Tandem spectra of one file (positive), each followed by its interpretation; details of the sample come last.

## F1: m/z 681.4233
strong (>30%): 681.419 [precursor]
medium (5-30%): 89.060 [C4H9O2+] 177.114 265.163 [C12H25O6+] 601.465
Interpretation: Ion formula probably C32H66KO12+. This ion alone may not settle the call. RT = 184 s

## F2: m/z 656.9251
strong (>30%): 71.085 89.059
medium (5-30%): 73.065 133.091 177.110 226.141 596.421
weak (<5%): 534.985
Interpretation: Low-mass fragments fit 89.059 C4H9O2+, 73.065 C4H9O+, 71.085 C5H11+. Possible markers: 89.059 (polyethylene glycol unit). RT = 192 s

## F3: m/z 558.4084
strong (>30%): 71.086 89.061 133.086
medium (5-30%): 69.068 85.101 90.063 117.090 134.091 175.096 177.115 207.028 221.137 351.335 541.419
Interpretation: Low-mass fragments fit 133.086 C6H13O3+, 85.101 C6H13+, 71.086 C5H11+. Possible markers: 133.086 (polyethylene glycol unit). RT = 194 s

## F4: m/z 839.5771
strong (>30%): 839.572 [precursor]
medium (5-30%): 222.139 405.295 615.390 [C29H59O13+] 635.067 743.558
Interpretation: Tentatively CCCCCCCCCCCCCOCCOCCOCCOCCOCCOCCOCCOCCOCCOCCOCCOCCOCCOCCO or a related isomer (C41H84O15, [M+Na]+). This ion alone may not settle the call. RT = 198 s

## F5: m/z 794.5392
strong (>30%): 184.073 [C5H15NO4P+] 794.543
medium (5-30%): 185.076 186.080 282.055 735.434
weak (<5%): 261.223 355.070 359.070 651.541 736.901
Interpretation: Probably PC 36:6;O, C44H76NO9P, as [M+H]+. RT = 356 s

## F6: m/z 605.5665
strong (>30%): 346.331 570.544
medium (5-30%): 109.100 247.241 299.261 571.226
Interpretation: Tentative formulas, best first: C38H73N2O3+, score 0.63. Top candidate: [M+H]+ of C38H72N2O3. Assuming C38H73N2O3+: assigned ions: 346.331 C20H44NO3+, 247.241 C18H31+. RT = 412 s

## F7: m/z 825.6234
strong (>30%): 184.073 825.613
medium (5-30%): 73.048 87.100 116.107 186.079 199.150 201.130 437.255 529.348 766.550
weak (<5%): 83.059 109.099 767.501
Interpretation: Ion formula probably C47H87NO8P+. RT = 413 s

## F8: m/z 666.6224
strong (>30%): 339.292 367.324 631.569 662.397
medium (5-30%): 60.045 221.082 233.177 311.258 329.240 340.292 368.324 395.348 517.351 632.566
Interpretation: Low-mass fragments fit 60.045 C2H6NO+. Tentative formulas, best first: C45H80NO2+, score 0.61. RT = 427 s

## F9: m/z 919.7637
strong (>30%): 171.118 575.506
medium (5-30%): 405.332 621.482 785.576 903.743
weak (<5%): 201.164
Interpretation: Ion formula probably C59H100NO6+. The selected precursor is its M+1 isotope peak. RT = 465 s

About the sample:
Acquired on: 6560 Q-TOF LC/MS
Study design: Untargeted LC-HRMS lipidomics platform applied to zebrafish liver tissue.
Sample: run type: pooled QC
Study: Lipidomics of zebrafish liver tissues
